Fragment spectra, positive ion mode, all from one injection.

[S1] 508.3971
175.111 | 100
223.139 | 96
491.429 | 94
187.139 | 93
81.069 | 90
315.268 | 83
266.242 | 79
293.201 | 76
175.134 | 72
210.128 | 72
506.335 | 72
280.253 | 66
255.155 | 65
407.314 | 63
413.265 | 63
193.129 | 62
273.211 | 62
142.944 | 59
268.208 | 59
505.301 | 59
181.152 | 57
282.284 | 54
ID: Best ion formula, uncertain: C30H54NO5+. A better scan would help confirm this. Eluted at 8.3 min.

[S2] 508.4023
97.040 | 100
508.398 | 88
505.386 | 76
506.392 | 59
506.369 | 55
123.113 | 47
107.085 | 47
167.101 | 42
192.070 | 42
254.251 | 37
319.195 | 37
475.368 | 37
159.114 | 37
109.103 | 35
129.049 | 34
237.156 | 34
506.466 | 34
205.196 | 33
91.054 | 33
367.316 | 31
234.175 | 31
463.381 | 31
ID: Best ion formula, uncertain: C30H54NO5+. A better scan would help confirm this. Much of the strong signal is not assigned to this ion. Eluted at 8.2 min.

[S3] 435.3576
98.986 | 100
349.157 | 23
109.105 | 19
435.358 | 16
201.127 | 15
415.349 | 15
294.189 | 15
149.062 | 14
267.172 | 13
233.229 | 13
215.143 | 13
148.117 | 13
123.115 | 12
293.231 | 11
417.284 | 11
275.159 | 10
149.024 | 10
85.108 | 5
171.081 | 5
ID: Best ion formula, uncertain: C24H52O4P+. Much of the strong signal is not assigned to this ion. Eluted at 8.9 min.

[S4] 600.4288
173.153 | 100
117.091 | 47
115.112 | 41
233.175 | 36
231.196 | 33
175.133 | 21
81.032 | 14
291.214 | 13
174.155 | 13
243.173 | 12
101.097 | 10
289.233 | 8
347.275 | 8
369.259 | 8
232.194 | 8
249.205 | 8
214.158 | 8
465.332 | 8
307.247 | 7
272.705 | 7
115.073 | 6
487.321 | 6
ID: Small ions: 117.091 C6H13O2+, 101.097 C6H13O+. Eluted at 8.9 min.

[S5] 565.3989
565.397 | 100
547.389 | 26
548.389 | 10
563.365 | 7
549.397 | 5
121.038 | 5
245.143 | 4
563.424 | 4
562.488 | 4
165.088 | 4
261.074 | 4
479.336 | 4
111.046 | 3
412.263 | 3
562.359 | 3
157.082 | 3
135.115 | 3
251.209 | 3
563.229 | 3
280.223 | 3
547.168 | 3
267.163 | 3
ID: Mass differences fit H2O to 547.389. Eluted at 7.9 min.

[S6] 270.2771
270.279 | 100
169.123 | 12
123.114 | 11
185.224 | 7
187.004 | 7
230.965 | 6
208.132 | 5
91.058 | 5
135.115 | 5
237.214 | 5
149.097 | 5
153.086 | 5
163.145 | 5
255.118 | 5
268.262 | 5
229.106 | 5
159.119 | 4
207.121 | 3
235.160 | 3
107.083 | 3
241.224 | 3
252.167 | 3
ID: Best ion formula, uncertain: C17H36NO+. A better scan would help confirm this. Eluted at 9.8 min.

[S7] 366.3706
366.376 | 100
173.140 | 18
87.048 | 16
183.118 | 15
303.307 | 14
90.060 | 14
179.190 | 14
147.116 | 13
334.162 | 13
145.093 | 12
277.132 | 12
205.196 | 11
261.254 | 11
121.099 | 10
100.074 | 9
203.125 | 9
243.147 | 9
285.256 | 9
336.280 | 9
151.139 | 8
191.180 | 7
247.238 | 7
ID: Best ion formula, uncertain: C24H48NO+. A better scan would help confirm this. Eluted at 9.0 min.

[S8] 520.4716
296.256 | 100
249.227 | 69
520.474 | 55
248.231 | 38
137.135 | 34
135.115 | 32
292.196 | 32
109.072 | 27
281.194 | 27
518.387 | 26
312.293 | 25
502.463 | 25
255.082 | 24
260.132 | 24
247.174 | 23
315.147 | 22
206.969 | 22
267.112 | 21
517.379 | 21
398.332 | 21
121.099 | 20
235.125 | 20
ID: Best ion formula, uncertain: C33H62NO3+. Much of the strong signal is not assigned to this ion. Eluted at 8.4 min.

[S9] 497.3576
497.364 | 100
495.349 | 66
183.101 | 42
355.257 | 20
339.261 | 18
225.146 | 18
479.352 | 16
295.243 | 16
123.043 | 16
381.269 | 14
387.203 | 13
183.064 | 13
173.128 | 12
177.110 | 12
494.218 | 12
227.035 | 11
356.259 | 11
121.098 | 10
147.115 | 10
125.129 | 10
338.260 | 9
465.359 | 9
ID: Best ion formula, uncertain: C30H50NaO4+. This ion alone may not settle the call. Eluted at 8.3 min.

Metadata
Sample origin: Homo sapiens
MS platform: maXis
Preparation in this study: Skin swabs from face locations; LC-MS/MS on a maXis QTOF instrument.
Sample metadata: time: day 14, 88 hours after use; treatment: Colgate facial cleanser; material: facial skin swab
Study: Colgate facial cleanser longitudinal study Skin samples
